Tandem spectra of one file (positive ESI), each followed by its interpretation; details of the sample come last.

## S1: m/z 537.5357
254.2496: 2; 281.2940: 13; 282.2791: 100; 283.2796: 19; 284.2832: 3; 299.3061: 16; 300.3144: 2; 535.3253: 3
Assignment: Tentatively N-[2-(hexadecanoylamino)ethyl]hexadecanamide, CCCCCCCCCCCCCCCC(=O)NCCNC(=O)CCCCCCCCCCCCCCC or a related isomer (C34H68N2O2, [M+H]+). Class: Fatty Acyls. Observed at 11.3 min.
Ranked candidates for C34H68N2O2 [M+H]+: N-[2-(hexadecanoylamino)ethyl]hexadecanamide, CCCCCCCCCCCCCCCC(=O)NCCNC(=O)CCCCCCCCCCCCCCC, p=0.67; other, p=0.33
Fragment ions: 281.2940: C18H37N2+; 282.2791: C18H36NO+; 299.3061: C18H39N2O+

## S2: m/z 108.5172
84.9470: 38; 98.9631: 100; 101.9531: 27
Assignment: Likely inorganic or metal-containing ion. Observed at 12.2 min.

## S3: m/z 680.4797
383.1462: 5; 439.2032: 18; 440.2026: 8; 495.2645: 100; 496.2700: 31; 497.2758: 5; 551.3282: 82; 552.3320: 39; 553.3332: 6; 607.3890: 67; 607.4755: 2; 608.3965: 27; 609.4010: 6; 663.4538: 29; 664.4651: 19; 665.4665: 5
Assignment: Likely Tris(2,4-di-tert-butylphenyl)phosphate, CC(C)(C)c1ccc(OP(=O)(Oc2ccc(C(C)(C)C)cc2C(C)(C)C)Oc2ccc(C(C)(C)C)cc2C(C)(C)C)c(C(C)(C)C)c1 (C42H63O4P, [M+NH4]+). Class: Organic phosphoric acids and derivatives. Observed at 11.1 min.
Ranked candidates for C42H63O4P [M+NH4]+: Tris(2,4-di-tert-butylphenyl)phosphate, CC(C)(C)c1ccc(OP(=O)(Oc2ccc(C(C)(C)C)cc2C(C)(C)C)Oc2ccc(C(C)(C)C)cc2C(C)(C)C)c(C(C)(C)C)c1, p=0.80; other, p=0.20
Fragment ions: 439.2032: C26H32O4P+; 495.2645: C30H40O4P+; 551.3282: C34H48O4P+; 607.3890: C38H56O4P+ (C4H11N lost); 608.3965: C38H57O4P+•; 663.4538: C42H64O4P+ (NH3 lost)

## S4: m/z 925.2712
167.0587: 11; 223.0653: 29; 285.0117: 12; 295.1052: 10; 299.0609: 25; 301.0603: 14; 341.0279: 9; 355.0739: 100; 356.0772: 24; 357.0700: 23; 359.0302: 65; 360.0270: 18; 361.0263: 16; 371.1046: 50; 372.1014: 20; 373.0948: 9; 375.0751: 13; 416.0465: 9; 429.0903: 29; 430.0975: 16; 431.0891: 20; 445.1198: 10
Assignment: Likely siloxane background ion. Observed at 10.8 min.

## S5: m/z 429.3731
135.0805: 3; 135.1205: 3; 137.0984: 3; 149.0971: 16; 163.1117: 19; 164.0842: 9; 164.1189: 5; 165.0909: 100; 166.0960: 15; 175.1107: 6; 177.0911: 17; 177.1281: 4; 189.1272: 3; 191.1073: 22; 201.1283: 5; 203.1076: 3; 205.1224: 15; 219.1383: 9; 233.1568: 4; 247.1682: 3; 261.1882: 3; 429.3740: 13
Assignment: C29H49O2+; most likely C29H48O2 as [M+H]+. No structure assigned. Class: Prenol lipids. Observed at 10.5 min.
Ranked candidates for C29H48O2 [M+H]+: C=C(C)CCCC(C)CCCC(C)CCCC1(C)CCc2c(C)c(O)c(C)c(C)c2O1, p=0.30; C=C(C)C(CCC(C)CCCC(C)C)CCC1(C)CCc2c(C)c(O)c(C)c(C)c2O1, p=0.03; other, p=0.67
Fragment ions: 163.1117: C11H15O+; 165.0909: C10H13O2+; 177.0911: C11H13O2+; 177.1281: C12H17O+; 191.1073: C12H15O2+; 201.1283: C14H17O+; 205.1224: C13H17O2+; 219.1383: C14H19O2+; 429.3740: precursor

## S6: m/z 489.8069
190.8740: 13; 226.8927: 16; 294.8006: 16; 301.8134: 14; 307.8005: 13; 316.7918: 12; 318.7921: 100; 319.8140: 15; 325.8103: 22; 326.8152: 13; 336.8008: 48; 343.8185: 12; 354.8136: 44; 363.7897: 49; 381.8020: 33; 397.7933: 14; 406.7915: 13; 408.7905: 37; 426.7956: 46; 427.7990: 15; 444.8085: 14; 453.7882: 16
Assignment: Likely inorganic or metal-containing ion. Observed at 12.1 min.

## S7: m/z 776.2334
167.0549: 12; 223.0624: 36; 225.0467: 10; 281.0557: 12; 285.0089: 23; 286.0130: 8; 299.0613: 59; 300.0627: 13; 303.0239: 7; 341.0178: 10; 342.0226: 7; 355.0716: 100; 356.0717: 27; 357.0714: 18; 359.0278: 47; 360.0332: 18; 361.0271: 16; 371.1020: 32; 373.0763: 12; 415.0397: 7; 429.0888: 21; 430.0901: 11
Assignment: Likely siloxane background ion. Observed at 10.0 min.

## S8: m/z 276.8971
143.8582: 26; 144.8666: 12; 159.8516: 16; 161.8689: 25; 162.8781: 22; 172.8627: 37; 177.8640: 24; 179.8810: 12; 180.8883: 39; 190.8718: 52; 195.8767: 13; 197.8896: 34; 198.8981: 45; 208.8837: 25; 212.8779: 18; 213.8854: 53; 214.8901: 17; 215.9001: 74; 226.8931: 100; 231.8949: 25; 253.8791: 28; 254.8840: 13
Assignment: Likely inorganic or metal-containing ion. Observed at 12.4 min.

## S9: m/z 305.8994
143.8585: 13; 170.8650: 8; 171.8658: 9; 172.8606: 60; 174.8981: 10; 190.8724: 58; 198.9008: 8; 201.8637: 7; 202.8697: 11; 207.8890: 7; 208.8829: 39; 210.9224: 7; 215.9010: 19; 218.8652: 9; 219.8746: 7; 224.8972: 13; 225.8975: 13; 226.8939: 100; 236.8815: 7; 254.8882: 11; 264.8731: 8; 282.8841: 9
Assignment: Likely inorganic or metal-containing ion. Observed at 12.3 min.

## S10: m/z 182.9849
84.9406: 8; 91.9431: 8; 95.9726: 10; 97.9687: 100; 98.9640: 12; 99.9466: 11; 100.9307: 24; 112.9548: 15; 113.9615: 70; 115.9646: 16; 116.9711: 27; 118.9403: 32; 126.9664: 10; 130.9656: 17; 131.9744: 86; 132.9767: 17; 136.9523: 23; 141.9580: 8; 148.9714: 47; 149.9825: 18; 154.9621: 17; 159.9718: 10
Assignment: Likely inorganic or metal-containing ion. Observed at 12.5 min.

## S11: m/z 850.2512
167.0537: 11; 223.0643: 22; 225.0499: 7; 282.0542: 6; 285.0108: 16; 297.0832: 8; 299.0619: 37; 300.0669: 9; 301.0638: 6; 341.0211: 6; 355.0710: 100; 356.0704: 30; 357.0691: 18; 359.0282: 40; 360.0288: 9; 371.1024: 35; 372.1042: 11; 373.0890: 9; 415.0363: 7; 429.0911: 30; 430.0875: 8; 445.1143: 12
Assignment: Likely siloxane background ion. Observed at 10.4 min.

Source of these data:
Organism: Homo sapiens
Acquired on: maXis
Method: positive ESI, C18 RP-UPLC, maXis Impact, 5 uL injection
Extract: methanol-water (4:1)
Material: breast milk
Clinical group: healthy
Tags: breast milk, GNPS, SEED CMI
MassIVE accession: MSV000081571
